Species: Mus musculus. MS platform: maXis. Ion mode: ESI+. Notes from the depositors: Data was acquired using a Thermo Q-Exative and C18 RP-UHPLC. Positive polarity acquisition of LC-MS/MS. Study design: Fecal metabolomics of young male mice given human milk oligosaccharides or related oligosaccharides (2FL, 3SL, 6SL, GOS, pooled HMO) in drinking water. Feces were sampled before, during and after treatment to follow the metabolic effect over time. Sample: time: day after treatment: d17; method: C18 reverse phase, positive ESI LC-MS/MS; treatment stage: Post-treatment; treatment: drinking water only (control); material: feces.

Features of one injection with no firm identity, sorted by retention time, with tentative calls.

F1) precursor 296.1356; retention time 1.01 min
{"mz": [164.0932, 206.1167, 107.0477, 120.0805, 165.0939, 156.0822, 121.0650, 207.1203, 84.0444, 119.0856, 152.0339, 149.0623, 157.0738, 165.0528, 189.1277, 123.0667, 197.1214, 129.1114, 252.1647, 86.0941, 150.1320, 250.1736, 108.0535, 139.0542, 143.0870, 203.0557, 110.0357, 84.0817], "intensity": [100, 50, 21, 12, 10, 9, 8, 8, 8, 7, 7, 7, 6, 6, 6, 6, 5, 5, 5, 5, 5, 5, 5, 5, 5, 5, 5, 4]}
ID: Tentatively n6-ethyladenosine, CCNc1ncnc2c1ncn2C1OC(CO)C(O)C1O or a related isomer (C12H17N5O4, [M+H]+). Likely class: Purine nucleosides.
Fragment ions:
  84.0444 C4H6NO+
  84.0817 C5H10N+
  119.0856 C9H11+
  120.0805 C8H10N+
  121.0650 C8H9O+
  123.0667 C5H7N4+
  152.0339 C7H6NO3+
  164.0932 C7H10N5+
  203.0557 C9H7N4O2+ (loss of C3H11NO2)
Structure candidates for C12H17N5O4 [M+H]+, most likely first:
  N6,N6-Dimethyladenosine, CN(C)c1ncnc2c1ncn2C1OC(CO)C(O)C1O (22%)
  n6-ethyladenosine, CCNc1ncnc2c1ncn2C1OC(CO)C(O)C1O (4%)
  not listed (74%)

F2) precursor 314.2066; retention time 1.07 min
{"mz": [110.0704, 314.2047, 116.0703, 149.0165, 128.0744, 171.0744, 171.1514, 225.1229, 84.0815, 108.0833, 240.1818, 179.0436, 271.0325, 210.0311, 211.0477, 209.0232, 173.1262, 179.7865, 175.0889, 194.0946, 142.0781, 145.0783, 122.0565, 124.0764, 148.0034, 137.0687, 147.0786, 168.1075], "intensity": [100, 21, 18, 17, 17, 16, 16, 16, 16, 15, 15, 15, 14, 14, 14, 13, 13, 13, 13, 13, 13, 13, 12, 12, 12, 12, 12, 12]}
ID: Fragments with one fitting formula: 124.0764 C7H10NO+, 116.0703 C5H10NO2+, 84.0815 C5H10N+.

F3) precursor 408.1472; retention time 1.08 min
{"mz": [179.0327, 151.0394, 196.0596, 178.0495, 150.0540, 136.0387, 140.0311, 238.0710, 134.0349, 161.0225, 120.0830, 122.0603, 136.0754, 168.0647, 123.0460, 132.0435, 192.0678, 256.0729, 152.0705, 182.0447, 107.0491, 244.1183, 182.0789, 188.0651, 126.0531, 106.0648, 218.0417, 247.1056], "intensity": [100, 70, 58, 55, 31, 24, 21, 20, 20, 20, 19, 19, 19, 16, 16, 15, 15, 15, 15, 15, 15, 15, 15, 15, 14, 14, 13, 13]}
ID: Fragments with one fitting formula: 106.0648 C7H8N+. Tentative formulas, best first: C20H26NO6S+ 0.46.

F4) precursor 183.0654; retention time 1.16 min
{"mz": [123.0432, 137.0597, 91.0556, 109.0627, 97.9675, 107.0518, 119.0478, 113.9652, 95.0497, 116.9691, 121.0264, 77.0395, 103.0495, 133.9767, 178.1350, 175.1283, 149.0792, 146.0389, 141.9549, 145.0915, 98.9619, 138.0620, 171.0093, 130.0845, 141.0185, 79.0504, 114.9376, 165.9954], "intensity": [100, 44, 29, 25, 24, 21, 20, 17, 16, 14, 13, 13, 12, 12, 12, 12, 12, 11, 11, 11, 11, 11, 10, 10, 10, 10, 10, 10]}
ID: Ion C9H11O4+, likely [M+H]+ of C9H10O4; structure open. Some main peaks are unassigned, so the spectrum may be mixed.

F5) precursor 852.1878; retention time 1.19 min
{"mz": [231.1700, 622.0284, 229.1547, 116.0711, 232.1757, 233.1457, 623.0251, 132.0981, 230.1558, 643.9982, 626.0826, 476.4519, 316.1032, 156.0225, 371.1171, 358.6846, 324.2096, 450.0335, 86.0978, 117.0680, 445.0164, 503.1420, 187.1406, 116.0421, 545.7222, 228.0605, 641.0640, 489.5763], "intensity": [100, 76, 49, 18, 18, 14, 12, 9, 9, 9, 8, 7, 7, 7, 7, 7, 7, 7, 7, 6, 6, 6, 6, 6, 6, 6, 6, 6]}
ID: Fragments with one fitting formula: 116.0711 C5H10NO2+.

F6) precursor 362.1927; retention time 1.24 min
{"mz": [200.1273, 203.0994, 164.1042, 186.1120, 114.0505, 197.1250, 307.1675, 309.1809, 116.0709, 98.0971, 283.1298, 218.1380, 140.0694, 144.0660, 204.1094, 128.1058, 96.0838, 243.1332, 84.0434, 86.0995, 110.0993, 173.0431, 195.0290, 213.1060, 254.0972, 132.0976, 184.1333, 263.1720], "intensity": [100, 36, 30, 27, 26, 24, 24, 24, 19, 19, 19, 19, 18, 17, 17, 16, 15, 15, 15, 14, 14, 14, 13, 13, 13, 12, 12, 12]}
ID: Fragments with one fitting formula: 116.0709 C5H10NO2+, 98.0971 C6H12N+.

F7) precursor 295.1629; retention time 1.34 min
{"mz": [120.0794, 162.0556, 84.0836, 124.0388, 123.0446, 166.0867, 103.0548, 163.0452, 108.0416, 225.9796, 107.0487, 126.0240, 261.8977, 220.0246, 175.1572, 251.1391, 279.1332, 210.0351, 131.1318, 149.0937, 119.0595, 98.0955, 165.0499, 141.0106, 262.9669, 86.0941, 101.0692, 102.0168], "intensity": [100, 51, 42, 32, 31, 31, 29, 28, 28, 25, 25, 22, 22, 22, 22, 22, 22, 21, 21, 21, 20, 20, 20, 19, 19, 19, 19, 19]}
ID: Fragments with one fitting formula: 98.0955 C6H12N+.

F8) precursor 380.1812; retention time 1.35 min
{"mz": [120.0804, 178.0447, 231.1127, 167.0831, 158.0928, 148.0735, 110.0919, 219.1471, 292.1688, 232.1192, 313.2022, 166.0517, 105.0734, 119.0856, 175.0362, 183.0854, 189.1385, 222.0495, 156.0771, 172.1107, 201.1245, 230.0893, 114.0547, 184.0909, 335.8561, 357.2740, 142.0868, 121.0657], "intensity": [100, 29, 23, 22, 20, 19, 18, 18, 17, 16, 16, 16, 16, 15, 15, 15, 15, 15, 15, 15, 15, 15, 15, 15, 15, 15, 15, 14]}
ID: Fragments with one fitting formula: 142.0868 C7H12NO2+, 121.0657 C8H9O+, 120.0804 C8H10N+, 119.0856 C9H11+, 114.0547 C5H8NO2+.

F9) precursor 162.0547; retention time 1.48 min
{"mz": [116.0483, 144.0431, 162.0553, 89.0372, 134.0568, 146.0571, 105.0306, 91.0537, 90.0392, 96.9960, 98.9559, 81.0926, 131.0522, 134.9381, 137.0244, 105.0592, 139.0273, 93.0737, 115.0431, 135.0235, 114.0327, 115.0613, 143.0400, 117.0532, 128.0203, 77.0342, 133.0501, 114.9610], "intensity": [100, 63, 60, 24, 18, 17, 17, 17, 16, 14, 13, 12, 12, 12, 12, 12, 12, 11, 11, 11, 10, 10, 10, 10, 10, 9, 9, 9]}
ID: Ion C9H8NO2+, likely [M+H]+ of C9H7NO2; structure open.

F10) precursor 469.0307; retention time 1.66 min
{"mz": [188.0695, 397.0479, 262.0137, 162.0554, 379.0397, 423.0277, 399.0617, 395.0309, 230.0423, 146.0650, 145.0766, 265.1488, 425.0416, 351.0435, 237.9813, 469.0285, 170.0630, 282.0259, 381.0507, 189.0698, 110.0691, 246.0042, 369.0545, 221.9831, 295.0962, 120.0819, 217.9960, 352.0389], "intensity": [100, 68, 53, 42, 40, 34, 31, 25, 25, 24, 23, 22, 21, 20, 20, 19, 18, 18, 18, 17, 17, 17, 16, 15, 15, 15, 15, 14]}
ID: Mass differences fit CO2 to 425.0416, CH2O2 to 423.0277, C2H2O3 to 395.0309.

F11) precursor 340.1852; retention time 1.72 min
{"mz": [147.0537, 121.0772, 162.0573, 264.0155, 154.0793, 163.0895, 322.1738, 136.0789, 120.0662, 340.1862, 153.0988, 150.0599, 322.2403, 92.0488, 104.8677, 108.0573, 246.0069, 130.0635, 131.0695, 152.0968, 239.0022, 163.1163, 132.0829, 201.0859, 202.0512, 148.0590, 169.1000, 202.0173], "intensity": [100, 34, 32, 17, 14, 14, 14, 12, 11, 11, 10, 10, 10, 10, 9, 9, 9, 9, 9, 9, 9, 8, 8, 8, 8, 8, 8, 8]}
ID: Mass differences fit H2O to 322.1738.

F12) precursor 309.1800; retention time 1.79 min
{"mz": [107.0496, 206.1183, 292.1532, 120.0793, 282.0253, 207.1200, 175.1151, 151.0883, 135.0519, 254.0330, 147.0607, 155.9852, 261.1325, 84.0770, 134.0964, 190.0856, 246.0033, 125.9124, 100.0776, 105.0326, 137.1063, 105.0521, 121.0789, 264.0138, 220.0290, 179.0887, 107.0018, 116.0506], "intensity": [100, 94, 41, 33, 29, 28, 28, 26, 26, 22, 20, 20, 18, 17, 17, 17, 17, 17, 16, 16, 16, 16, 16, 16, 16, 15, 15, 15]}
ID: Ion C16H25N2O4+, likely [M+H]+ of C16H24N2O4; structure open. Some main peaks are unassigned, so the spectrum may be mixed.

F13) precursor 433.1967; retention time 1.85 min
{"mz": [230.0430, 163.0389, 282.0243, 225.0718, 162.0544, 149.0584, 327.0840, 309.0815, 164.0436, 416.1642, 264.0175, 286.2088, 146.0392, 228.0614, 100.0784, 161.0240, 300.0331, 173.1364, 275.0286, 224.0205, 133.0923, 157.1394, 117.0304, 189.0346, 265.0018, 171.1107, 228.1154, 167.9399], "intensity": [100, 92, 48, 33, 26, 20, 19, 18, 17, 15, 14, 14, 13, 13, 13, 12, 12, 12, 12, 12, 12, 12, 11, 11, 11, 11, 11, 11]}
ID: Best ion formula, uncertain: C22H29N2O7+. This scan alone may not settle the call.
Fragment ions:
  117.0304 C3H5N2O3+
  149.0584 C9H9O2+
  161.0240 C9H5O3+
  162.0544 C9H8NO2+
  163.0389 C9H7O3+
  225.0718 C6H13N2O7+
  230.0430 C12H8NO4+
  275.0286 C12H7N2O6+

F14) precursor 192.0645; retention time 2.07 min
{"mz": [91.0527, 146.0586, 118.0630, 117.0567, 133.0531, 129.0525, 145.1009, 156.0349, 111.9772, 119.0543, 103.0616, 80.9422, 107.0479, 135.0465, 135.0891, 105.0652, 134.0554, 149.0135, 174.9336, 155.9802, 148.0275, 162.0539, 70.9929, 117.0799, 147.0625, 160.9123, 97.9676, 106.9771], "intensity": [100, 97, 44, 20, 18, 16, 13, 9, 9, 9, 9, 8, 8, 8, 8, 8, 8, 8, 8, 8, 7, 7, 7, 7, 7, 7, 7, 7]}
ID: Ion C10H10NO3+, likely [M+H]+ of C10H9NO3; structure open.

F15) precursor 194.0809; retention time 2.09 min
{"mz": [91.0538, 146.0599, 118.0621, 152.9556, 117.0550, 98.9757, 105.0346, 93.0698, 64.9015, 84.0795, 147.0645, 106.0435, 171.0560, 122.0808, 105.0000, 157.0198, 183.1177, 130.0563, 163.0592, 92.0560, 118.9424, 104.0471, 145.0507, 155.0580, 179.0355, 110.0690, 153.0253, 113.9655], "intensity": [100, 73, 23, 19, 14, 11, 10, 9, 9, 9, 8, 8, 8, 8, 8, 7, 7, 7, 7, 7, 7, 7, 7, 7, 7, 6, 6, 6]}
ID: Ion C10H12NO3+, likely [M+H]+ of C10H11NO3; structure open.
Fragment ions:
  91.0538 C7H7+
  93.0698 C7H9+
  117.0550 C5H9O3+ (loss of C5H3N)
  146.0599 C9H8NO+ (loss of CH4O2)

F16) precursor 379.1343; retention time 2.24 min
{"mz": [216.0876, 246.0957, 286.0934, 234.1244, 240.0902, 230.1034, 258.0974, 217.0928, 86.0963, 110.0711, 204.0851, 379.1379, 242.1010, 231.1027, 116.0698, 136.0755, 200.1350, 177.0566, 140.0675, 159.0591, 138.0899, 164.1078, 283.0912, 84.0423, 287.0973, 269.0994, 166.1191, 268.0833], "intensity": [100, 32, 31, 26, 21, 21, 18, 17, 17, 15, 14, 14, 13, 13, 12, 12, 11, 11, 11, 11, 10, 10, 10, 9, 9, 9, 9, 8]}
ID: Fragments with one fitting formula: 164.1078 C10H14NO+, 116.0698 C5H10NO2+, 86.0963 C5H12N+.

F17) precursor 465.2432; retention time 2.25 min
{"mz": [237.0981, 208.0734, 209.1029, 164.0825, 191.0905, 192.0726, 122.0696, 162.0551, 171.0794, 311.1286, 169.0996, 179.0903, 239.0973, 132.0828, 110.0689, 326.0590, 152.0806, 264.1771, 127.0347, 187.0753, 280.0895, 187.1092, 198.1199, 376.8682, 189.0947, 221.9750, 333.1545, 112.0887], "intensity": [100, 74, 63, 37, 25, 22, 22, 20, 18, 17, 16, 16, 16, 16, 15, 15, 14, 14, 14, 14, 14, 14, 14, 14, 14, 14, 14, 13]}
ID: Unassigned.

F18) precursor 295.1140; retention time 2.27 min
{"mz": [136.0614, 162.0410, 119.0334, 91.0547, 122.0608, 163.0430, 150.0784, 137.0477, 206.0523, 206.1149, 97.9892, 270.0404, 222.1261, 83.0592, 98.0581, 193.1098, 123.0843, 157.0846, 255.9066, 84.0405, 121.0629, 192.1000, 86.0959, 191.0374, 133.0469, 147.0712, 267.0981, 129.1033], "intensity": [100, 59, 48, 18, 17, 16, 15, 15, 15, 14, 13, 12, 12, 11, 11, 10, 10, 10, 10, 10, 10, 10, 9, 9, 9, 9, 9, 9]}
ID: Best ion formula, uncertain: C11H15N6O4+. This scan alone may not settle the call.
Fragment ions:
  83.0592 C4H7N2+
  86.0959 C5H12N+
  91.0547 C7H7+
  119.0334 C4H7O4+
  122.0608 C7H8NO+
  162.0410 C6H4N5O+

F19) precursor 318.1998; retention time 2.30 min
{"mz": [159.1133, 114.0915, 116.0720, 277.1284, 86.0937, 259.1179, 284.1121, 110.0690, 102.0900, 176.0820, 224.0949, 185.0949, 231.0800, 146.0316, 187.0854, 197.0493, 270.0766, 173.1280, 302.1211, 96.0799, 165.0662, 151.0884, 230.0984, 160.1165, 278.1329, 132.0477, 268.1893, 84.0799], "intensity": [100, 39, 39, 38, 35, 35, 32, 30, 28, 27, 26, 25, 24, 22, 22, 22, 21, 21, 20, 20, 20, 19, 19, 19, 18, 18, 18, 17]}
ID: Best ion formula, uncertain: C14H28N3O5+. This scan alone may not settle the call.
